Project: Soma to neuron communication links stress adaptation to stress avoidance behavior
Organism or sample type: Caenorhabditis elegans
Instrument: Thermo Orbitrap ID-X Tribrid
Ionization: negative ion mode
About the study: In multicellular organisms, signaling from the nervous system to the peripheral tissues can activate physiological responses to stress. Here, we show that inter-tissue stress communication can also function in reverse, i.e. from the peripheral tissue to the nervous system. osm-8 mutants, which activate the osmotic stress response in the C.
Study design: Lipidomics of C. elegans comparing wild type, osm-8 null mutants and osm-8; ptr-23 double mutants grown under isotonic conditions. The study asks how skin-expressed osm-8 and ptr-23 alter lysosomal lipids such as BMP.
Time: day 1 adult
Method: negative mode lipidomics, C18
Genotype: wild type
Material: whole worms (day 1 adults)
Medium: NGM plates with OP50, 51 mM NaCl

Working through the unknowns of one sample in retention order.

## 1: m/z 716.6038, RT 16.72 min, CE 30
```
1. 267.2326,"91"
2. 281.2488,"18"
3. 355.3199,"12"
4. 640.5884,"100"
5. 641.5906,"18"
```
Formula candidates: C41H82NO8- (score 0.91, explains 76%). If C41H82NO8-: peaks explained: 640.5884 C39H78NO5-, 281.2488 C18H33O2-, 267.2326 C17H31O2-. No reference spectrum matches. The spectrum may be mixed.

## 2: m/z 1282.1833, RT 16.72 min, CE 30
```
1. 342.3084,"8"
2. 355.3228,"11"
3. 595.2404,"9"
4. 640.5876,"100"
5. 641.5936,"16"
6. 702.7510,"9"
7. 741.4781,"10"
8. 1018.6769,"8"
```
The ion is C78H157N2O10-. Another ion of the same compound would help confirm this. Some main peaks are unassigned, so the spectrum may be mixed.

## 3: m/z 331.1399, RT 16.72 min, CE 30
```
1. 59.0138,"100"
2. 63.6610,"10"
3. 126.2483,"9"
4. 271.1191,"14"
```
The ion is C15H23O8-. (p = 0.98).
Annotated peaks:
- 271.1191 C13H19O6- (C2H4O2 lost)
- 59.0138 C2H3O2-

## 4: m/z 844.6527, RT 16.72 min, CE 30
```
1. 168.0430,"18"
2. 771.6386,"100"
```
Best ion formula, uncertain: C47H90NO11-. Another ion of the same compound would help confirm this.

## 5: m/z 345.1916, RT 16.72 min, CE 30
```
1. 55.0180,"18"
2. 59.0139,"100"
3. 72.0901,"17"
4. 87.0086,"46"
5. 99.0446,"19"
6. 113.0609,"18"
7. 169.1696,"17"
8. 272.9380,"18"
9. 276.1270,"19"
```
Best ion formula, uncertain: C17H29O7-. (p = 0.85) The spectrum may be mixed.
Annotated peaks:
- 113.0609 C6H9O2-
- 99.0446 C5H7O2-
- 87.0086 C3H3O3-
- 59.0139 C2H3O2-
- 55.0180 C3H3O-

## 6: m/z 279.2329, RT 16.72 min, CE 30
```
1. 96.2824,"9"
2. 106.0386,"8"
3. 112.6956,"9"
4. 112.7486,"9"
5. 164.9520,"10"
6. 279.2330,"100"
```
Best ion formula, uncertain: C18H31O2-. Another ion of the same compound would help confirm this.

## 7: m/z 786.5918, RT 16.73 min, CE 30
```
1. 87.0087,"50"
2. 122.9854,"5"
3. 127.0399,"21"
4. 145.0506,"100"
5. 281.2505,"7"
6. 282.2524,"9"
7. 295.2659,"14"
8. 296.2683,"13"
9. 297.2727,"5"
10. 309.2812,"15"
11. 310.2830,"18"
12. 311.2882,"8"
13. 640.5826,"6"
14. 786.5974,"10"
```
Formula: undetermined. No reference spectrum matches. The spectrum may be mixed.

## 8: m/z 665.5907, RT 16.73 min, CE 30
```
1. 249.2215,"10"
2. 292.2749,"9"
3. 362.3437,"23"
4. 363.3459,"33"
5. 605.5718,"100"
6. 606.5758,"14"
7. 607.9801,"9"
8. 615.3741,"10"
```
The ion is C41H78NO5-. The selected precursor is its M+1 isotope peak. The spectrum may be mixed.

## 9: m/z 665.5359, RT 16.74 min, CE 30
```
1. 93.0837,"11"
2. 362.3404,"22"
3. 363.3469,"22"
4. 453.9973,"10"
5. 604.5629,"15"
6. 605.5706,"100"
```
Likely inorganic or metal-containing ion. This scan alone may not settle the call. (p = 0.78)

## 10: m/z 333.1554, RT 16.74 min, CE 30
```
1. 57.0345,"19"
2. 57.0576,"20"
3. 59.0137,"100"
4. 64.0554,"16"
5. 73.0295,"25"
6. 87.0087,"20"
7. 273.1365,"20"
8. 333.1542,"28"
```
Best ion formula, uncertain: C15H25O8-. (p = 0.57).
Annotated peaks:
- 333.1542 precursor
- 87.0087 C3H3O3-
- 73.0295 C3H5O2-
- 59.0137 C2H3O2-
- 57.0345 C3H5O-

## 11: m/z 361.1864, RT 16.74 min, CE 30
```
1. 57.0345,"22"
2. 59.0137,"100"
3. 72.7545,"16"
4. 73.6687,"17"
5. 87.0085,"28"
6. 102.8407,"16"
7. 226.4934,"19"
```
The ion is C17H29O8-. (p = 0.99) The spectrum may be mixed.
Annotated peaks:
- 87.0085 C3H3O3-
- 59.0137 C2H3O2-
- 57.0345 C3H5O-

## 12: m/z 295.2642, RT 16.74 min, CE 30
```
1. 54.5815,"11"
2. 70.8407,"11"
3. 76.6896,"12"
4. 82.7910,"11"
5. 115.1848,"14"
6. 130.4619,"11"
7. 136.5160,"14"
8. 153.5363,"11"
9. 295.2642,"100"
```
The ion is C19H35O2-. Possibly formed in the source.

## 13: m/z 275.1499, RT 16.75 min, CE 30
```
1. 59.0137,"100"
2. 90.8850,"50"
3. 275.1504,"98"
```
The ion is C13H23O6-. This scan alone may not settle the call. (p = 0.97).
Annotated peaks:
- 275.1504 precursor
- 59.0137 C2H3O2-

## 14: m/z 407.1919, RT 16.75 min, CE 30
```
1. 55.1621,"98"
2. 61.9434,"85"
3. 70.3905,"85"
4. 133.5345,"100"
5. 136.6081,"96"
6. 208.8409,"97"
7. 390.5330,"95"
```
Best ion formula, uncertain: C18H31O10-. This scan alone may not settle the call. Some main peaks are unassigned, so the spectrum may be mixed.

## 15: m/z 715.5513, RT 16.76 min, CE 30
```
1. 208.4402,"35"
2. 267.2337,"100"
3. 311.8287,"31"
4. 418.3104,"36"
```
Best ion formula, uncertain: C44H75O7-. This scan alone may not settle the call.

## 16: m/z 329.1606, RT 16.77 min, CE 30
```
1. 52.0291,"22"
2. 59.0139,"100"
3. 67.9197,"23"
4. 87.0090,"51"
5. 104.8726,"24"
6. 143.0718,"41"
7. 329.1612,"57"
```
The ion is C16H25O7-. This scan alone may not settle the call. (p = 0.93).
Annotated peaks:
- 329.1612 precursor
- 143.0718 C7H11O3-
- 87.0090 C3H3O3-
- 59.0139 C2H3O2-

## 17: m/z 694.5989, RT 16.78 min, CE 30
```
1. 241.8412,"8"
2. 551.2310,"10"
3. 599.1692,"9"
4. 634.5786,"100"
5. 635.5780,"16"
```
Tentatively the lipid Cer 40:2;O3 (C40H77NO4, [M+CH3COO]-). (p = 0.55).
Annotated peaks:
- 634.5786 C40H76NO4- (C2H4O2 lost)

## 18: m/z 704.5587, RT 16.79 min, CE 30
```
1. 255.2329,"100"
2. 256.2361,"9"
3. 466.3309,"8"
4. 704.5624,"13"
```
C39H79NO7P-; most likely C39H80NO7P as [M-H]-. No structure assigned. (p = 0.97).
Annotated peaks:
- 704.5624 precursor
- 466.3309 C23H49NO6P-
- 255.2329 C16H31O2-

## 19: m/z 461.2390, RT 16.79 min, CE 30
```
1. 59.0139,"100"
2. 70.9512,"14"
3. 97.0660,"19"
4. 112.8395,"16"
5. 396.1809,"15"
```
Best ion formula, uncertain: C22H37O10-. (p = 0.54) The spectrum may be mixed.
Annotated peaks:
- 97.0660 C6H9O-
- 59.0139 C2H3O2-

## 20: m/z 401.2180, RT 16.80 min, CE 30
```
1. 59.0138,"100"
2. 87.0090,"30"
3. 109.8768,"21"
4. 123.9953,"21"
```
Best ion formula, uncertain: C20H33O8-. (p = 0.89) The spectrum may be mixed.
Annotated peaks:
- 87.0090 C3H3O3-
- 59.0138 C2H3O2-

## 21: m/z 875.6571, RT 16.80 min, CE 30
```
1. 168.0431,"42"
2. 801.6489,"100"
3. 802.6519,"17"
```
The ion is C48H93NO10P-. The selected precursor is its M+1 isotope peak. The spectrum may be mixed.

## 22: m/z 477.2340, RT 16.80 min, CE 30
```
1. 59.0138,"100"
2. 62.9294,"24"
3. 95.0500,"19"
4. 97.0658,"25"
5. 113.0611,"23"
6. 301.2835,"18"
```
Best ion formula, uncertain: C22H37O11-. (p = 0.62) The spectrum may be mixed.
Annotated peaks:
- 113.0611 C6H9O2-
- 97.0658 C6H9O-
- 95.0500 C6H7O-
- 59.0138 C2H3O2-
